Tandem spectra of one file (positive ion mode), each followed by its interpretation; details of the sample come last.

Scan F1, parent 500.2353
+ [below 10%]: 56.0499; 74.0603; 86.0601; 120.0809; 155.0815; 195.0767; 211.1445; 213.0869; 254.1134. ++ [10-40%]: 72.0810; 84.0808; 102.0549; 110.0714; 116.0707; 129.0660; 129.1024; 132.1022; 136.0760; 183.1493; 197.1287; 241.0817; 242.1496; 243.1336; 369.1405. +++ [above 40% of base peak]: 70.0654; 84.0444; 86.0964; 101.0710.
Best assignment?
Likely formula C21H33N5O9 ([M+H]+, ion C21H34N5O9+). Elutes at 2.4 min.
Peak assignments: 56.0499: C3H6N+; 70.0654: C4H8N+; 72.0810: C4H10N+; 74.0603: C3H8NO+; 84.0444: C4H6NO+; 84.0808: C5H10N+; 86.0601: C4H8NO+; 86.0964: C5H12N+; 101.0710: C4H9N2O+; 102.0549: C4H8NO2+; 110.0714: C5H8N3+; 116.0707: C5H10NO2+; 120.0809: C8H10N+; 129.0660: C5H9N2O2+; 129.1024: C6H13N2O+; 132.1022: C6H14NO2+; 136.0760: C8H10NO+; 155.0815: C7H11N2O2+; 183.1493: C10H19N2O+; 195.0767: C9H11N2O3+; 197.1287: C10H17N2O2+; 211.1445: C11H19N2O2+; 213.0869: C9H13N2O4+; 241.0817: C10H13N2O5+; 242.1496: C11H20N3O3+; 243.1336: C11H19N2O4+; 254.1134: C11H16N3O4+; 369.1405: C15H21N4O7+

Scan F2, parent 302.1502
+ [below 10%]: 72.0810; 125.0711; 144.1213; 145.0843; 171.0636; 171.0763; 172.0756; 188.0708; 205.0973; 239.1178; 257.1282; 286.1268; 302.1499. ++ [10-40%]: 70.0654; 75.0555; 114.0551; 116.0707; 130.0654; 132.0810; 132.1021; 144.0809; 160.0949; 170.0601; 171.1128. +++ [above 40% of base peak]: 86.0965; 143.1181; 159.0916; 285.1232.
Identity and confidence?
[M+H]+ of C16H19N3O3; probably trp-pro, NC(Cc1c[nH]c2ccccc12)C(=O)N1CCCC1C(=O)O or a near isomer. Elutes at 2.4 min.
Peak assignments: 70.0654: C4H8N+; 72.0810: C4H10N+; 75.0555: C2H7N2O+; 86.0965: C5H12N+; 114.0551: C5H8NO2+; 116.0707: C5H10NO2+; 130.0654: C9H8N+; 132.0810: C9H10N+; 132.1021: C6H14NO2+; 143.1181: C7H15N2O+; 144.0809: C10H10N+; 159.0916: C10H11N2+; 170.0601: C11H8NO+; 171.0763: C7H11N2O3+; 171.1128: C8H15N2O2+; 172.0756: C11H10NO+; 188.0708: C11H10NO2+; 257.1282: C15H17N2O2+ (loss of CH3NO); 285.1232: C16H17N2O3+ (loss of NH3); 302.1499: C16H20N3O3+ precursor
Possible structures for C16H19N3O3 [M+H]+ (probability): 80% trp-pro, NC(Cc1c[nH]c2ccccc12)C(=O)N1CCCC1C(=O)O; 20% something else

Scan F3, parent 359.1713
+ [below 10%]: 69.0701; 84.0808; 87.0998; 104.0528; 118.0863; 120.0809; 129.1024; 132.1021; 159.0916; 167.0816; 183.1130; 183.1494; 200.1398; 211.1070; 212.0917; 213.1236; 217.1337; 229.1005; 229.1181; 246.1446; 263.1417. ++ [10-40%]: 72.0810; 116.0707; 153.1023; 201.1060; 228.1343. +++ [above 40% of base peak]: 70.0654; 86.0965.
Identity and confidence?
Likely formula C18H22N4O4 ([M+H]+, ion C18H23N4O4+). Elutes at 2.5 min.
Peak assignments: 69.0701: C5H9+; 70.0654: C4H8N+; 72.0810: C4H10N+; 86.0965: C5H12N+; 116.0707: C5H10NO2+; 118.0863: C5H12NO2+; 120.0809: C8H10N+; 129.1024: C6H13N2O+; 132.1021: C6H14NO2+; 153.1023: C8H13N2O+; 159.0916: C10H11N2+; 167.0816: C8H11N2O2+; 183.1130: C9H15N2O2+; 200.1398: C9H18N3O2+; 212.0917: C10H14NO4+; 213.1236: C10H17N2O3+; 217.1337: C13H17N2O+; 228.1343: C10H18N3O3+; 229.1181: C10H17N2O4+
Possible structures for C18H22N4O4 [M+H]+ (probability): 26% NC(Cc1c[nH]c2ccccc12)C(=O)NCC(=O)N1CCCC1C(=O)O; 74% something else

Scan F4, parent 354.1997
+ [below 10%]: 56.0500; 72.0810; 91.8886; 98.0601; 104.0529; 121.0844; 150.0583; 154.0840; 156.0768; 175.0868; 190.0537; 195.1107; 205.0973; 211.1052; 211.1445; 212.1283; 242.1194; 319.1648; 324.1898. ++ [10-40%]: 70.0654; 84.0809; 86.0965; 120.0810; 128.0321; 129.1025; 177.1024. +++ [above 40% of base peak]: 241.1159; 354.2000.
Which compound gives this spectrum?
Likely formula C15H29N3O5 ([M+Na]+, ion C15H29N3NaO5+). Elutes at 2.5 min.
Peak assignments: 56.0500: C3H6N+; 70.0654: C4H8N+; 72.0810: C4H10N+; 84.0809: C5H10N+; 86.0965: C5H12N+; 98.0601: C5H8NO+; 120.0810: C8H10N+; 128.0321: C3H7NNaO3+; 129.1025: C6H13N2O+; 154.0840: C6H13NNaO2+; 156.0768: C6H10N3O2+; 175.0868: C10H11N2O+; 177.1024: C10H13N2O+; 195.1107: C8H16N2NaO2+; 211.1052: C8H16N2NaO3+; 211.1445: C11H19N2O2+; 212.1283: C11H18NO3+; 241.1159: C9H18N2NaO4+; 324.1898: C14H27N3NaO4+ (loss of CH2O); 354.2000: C15H29N3NaO5+ precursor

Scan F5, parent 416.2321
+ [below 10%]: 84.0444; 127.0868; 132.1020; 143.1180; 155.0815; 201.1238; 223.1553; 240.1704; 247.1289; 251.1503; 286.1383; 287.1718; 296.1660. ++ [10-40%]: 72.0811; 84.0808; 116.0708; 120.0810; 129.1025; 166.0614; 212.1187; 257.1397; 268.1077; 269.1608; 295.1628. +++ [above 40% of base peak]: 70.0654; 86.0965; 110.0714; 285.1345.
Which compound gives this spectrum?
By mass alone: 155.0815 C7H11N2O2+, 143.1180 C7H15N2O+, 132.1020 C6H14NO2+, 129.1025 C6H13N2O+, 127.0868 C6H11N2O+, 120.0810 C8H10N+, 116.0708 C5H10NO2+, 110.0714 C5H8N3+, 86.0965 C5H12N+, 84.0808 C5H10N+, 84.0444 C4H6NO+, 72.0811 C4H10N+, 70.0654 C4H8N+. Possible markers: 120.0810 (phenylalanine immonium), 110.0714 (histidine immonium), 86.0965 (leucine or isoleucine immonium). Elutes at 2.5 min.

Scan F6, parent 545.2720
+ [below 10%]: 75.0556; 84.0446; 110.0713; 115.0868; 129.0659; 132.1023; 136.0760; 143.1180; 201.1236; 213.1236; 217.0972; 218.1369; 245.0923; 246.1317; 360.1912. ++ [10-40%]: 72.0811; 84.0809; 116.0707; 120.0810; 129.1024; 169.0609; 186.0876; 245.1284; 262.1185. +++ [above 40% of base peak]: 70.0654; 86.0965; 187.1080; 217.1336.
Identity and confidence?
Ranked ion formulas (unconfirmed): C26H37N6O7+ 0.15. By mass alone: 169.0609 C7H9N2O3+, 143.1180 C7H15N2O+, 132.1023 C6H14NO2+, 129.1024 C6H13N2O+, 129.0659 C5H9N2O2+, 120.0810 C8H10N+, 116.0707 C5H10NO2+, 110.0713 C5H8N3+, 86.0965 C5H12N+, 84.0809 C5H10N+, 84.0446 C4H6NO+, 75.0556 C2H7N2O+, 72.0811 C4H10N+, 70.0654 C4H8N+. Possible markers: 120.0810 (phenylalanine immonium), 86.0965 (leucine or isoleucine immonium), 70.0654 (proline immonium). Elutes at 2.5 min.

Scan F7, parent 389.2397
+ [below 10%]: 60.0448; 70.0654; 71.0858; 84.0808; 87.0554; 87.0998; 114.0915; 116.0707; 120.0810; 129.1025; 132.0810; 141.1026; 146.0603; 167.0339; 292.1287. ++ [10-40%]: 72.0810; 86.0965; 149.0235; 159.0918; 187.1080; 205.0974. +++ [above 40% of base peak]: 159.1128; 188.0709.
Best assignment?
Likely formula C17H32N4O6 ([M+H]+, ion C17H33N4O6+). Class: Polypeptides. A better scan would help confirm this. Elutes at 2.5 min.
Peak assignments: 70.0654: C4H8N+; 72.0810: C4H10N+; 86.0965: C5H12N+; 87.0554: C3H7N2O+; 114.0915: C6H12NO+; 146.0603: C9H8NO+; 149.0235: C8H5O3+; 159.0918: C10H11N2+; 159.1128: C7H15N2O2+; 187.1080: C8H15N2O3+; 188.0709: C11H10NO2+; 205.0974: C11H13N2O2+

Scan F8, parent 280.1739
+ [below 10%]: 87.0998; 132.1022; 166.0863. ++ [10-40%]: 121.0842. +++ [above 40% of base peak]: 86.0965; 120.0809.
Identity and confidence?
Best ion formula, uncertain: C15H23N2O3+. The selected precursor is its M+1 isotope peak. Elutes at 2.6 min.

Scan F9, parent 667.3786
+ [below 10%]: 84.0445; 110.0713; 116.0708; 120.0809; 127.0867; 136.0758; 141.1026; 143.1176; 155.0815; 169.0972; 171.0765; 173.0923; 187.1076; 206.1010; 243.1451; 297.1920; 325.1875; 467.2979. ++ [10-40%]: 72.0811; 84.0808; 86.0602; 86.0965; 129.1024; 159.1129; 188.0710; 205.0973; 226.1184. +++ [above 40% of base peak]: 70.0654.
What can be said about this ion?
By mass alone: 173.0923 C7H13N2O3+, 171.0765 C7H11N2O3+, 169.0972 C8H13N2O2+, 159.1129 C7H15N2O2+, 155.0815 C7H11N2O2+, 141.1026 C7H13N2O+, 129.1024 C6H13N2O+, 120.0809 C8H10N+, 110.0713 C5H8N3+, 86.0965 C5H12N+, 86.0602 C4H8NO+, 84.0808 C5H10N+, 84.0445 C4H6NO+, 72.0811 C4H10N+, 70.0654 C4H8N+. Possible markers: 86.0965 (leucine or isoleucine immonium), 70.0654 (proline immonium). Elutes at 2.6 min.

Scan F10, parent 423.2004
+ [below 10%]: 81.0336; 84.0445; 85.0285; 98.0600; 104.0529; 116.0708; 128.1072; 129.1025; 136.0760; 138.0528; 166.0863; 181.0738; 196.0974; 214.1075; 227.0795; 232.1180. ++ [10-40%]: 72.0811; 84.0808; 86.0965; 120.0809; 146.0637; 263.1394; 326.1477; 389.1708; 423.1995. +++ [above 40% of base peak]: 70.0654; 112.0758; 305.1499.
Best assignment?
By mass alone: 129.1025 C6H13N2O+, 128.1072 C7H14NO+, 120.0809 C8H10N+, 116.0708 C5H10NO2+, 112.0758 C6H10NO+, 86.0965 C5H12N+, 84.0808 C5H10N+, 81.0336 C5H5O+, 72.0811 C4H10N+, 70.0654 C4H8N+. Possible markers: 86.0965 (leucine or isoleucine immonium), 84.0808 (lysine or pipecolate immonium), 70.0654 (proline immonium). Elutes at 2.6 min.

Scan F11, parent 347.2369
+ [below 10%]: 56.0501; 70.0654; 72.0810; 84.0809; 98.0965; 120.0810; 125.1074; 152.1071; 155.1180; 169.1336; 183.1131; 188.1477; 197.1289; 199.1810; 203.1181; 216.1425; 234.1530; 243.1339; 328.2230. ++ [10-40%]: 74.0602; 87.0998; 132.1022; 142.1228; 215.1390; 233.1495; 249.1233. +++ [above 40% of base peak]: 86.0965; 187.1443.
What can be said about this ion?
Likely formula C16H31N3O5 ([M+H]+, ion C16H32N3O5+). The selected precursor is its M+1 isotope peak. Elutes at 2.6 min.

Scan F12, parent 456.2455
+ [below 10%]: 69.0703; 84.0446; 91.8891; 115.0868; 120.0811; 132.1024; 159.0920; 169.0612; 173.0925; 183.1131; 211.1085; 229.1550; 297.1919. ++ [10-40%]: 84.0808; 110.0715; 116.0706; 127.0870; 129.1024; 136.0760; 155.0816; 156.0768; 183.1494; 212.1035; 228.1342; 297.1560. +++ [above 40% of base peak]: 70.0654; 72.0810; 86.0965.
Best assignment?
Best ion formula, uncertain: C20H34N5O7+. Elutes at 2.7 min.
Peak assignments: 69.0703: C5H9+; 70.0654: C4H8N+; 72.0810: C4H10N+; 84.0446: C4H6NO+; 84.0808: C5H10N+; 86.0965: C5H12N+; 110.0715: C5H8N3+; 115.0868: C5H11N2O+; 116.0706: C5H10NO2+; 120.0811: C8H10N+; 127.0870: C6H11N2O+; 129.1024: C6H13N2O+; 132.1024: C6H14NO2+; 136.0760: C8H10NO+; 155.0816: C7H11N2O2+; 156.0768: C6H10N3O2+; 159.0920: C10H11N2+; 169.0612: C7H9N2O3+; 173.0925: C7H13N2O3+; 183.1131: C9H15N2O2+; 183.1494: C10H19N2O+; 211.1085: C10H15N2O3+; 212.1035: C9H14N3O3+; 228.1342: C10H18N3O3+; 229.1550: C11H21N2O3+; 297.1560: C13H21N4O4+

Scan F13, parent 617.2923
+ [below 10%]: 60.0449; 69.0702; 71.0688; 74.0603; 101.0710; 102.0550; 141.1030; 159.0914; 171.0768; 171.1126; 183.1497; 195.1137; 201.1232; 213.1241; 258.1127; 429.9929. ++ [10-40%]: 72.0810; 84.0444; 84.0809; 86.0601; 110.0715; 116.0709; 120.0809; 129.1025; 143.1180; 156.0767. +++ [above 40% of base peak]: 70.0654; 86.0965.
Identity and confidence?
Best ion formula, uncertain: C29H41N6O9+. Another ion of the same compound would help confirm this. Elutes at 2.7 min.
Peak assignments: 60.0449: C2H6NO+; 69.0702: C5H9+; 70.0654: C4H8N+; 72.0810: C4H10N+; 74.0603: C3H8NO+; 84.0444: C4H6NO+; 84.0809: C5H10N+; 86.0601: C4H8NO+; 86.0965: C5H12N+; 101.0710: C4H9N2O+; 102.0550: C4H8NO2+; 110.0715: C5H8N3+; 116.0709: C5H10NO2+; 120.0809: C8H10N+; 129.1025: C6H13N2O+; 141.1030: C7H13N2O+; 143.1180: C7H15N2O+; 156.0767: C6H10N3O2+; 159.0914: C10H11N2+; 171.0768: C7H11N2O3+; 171.1126: C8H15N2O2+; 183.1497: C10H19N2O+; 195.1137: C10H15N2O2+; 201.1232: C9H17N2O3+; 213.1241: C10H17N2O3+; 258.1127: C15H16NO3+

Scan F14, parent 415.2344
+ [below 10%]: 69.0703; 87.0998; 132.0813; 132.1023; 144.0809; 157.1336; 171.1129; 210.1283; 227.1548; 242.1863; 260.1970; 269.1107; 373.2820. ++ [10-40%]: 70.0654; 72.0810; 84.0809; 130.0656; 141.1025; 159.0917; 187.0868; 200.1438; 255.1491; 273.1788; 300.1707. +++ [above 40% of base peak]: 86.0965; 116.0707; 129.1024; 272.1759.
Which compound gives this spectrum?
Tentatively CCC(C)C(NC(=O)C(N)Cc1c[nH]c2ccccc12)C(=O)N1CCCC1C(=O)O or a related isomer (C22H30N4O4, [M+H]+). Elutes at 2.8 min.
Peak assignments: 69.0703: C5H9+; 70.0654: C4H8N+; 72.0810: C4H10N+; 84.0809: C5H10N+; 86.0965: C5H12N+; 116.0707: C5H10NO2+; 129.1024: C6H13N2O+; 130.0656: C9H8N+; 132.0813: C9H10N+; 132.1023: C6H14NO2+; 141.1025: C7H13N2O+; 144.0809: C10H10N+; 157.1336: C8H17N2O+; 159.0917: C10H11N2+; 171.1129: C8H15N2O2+; 187.0868: C11H11N2O+; 200.1438: C14H18N+; 210.1283: C15H16N+; 227.1548: C15H19N2+; 242.1863: C12H24N3O2+; 255.1491: C16H19N2O+; 260.1970: C12H26N3O3+; 272.1759: C16H22N3O+; 300.1707: C17H22N3O2+

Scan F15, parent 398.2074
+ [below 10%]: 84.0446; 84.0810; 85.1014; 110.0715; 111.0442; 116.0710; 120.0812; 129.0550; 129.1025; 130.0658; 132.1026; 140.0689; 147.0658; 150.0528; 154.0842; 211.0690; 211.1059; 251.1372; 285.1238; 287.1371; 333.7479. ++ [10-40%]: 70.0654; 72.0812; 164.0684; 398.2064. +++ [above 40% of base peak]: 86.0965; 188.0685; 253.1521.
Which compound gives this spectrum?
Likely formula C17H33N3O4S ([M+Na]+, ion C17H33N3NaO4S+). Another ion of the same compound would help confirm this. Elutes at 2.8 min.
Peak assignments: 70.0654: C4H8N+; 72.0812: C4H10N+; 84.0810: C5H10N+; 86.0965: C5H12N+; 110.0715: C5H8N3+; 111.0442: C6H7O2+; 116.0710: C5H10NO2+; 120.0812: C8H10N+; 129.1025: C6H13N2O+; 140.0689: C5H11NNaO2+; 150.0528: C6H9NNaO2+; 154.0842: C6H13NNaO2+; 164.0684: C7H11NNaO2+; 211.0690: C7H12N2NaO4+; 211.1059: C8H16N2NaO3+; 251.1372: C11H20N2NaO3+; 253.1521: C11H22N2NaO3+; 285.1238: C11H22N2NaO3S+; 398.2064: C17H33N3NaO4S+ precursor

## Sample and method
Sample origin: Bacteroides ovatus
MS platform: Q Exactive
Preparation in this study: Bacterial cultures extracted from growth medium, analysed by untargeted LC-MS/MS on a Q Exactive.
This injection: time: 72 h; strain: G000154125 | Bacteroides ovatus ATCC 8483; treatment: bile acids added; material: bacterial culture
Dataset: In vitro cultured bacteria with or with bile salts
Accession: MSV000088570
